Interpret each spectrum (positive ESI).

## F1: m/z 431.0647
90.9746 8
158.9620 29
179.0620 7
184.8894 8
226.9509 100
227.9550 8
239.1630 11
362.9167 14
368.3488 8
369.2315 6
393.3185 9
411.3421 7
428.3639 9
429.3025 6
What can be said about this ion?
Likely inorganic or metal-containing ion. This scan alone may not settle the call. It comes off at 10.7 min.

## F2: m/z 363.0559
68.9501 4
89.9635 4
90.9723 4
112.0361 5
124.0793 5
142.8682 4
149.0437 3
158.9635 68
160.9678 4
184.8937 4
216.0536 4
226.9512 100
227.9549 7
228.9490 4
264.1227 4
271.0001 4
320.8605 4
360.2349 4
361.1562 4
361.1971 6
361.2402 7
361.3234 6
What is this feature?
Likely inorganic or metal-containing ion. It comes off at 11.4 min.

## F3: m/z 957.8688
227.0090 43
299.1488 15 C15H23O6+
307.3393 13 C22H43+
308.3466 11
407.3425 12 C28H43N2+
469.3955 23 C27H53N2O4+
537.5040 12
565.4857 13 C35H65O5+
674.6406 11 C44H84NO3+
681.6317 11
724.7155 11 C46H94NO4+
752.7079 12 C47H94NO5+
753.7430 100
754.7474 29
755.7496 22
775.7521 17 C51H99O4+
911.7479 27
912.7361 18
913.7562 21
954.9466 11
955.8010 13
955.9153 12
What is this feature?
Ion formula probably C60H113N2O6+. Another ion of the same compound would help confirm this. It comes off at 11.9 min.

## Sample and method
Source: Cyanobacteria
MS platform: maXis
Preparation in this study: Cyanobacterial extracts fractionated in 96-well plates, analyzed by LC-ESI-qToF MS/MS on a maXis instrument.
Method: LC-ESI-qToF MS/MS, maXis
Dataset: Cyanobacteria
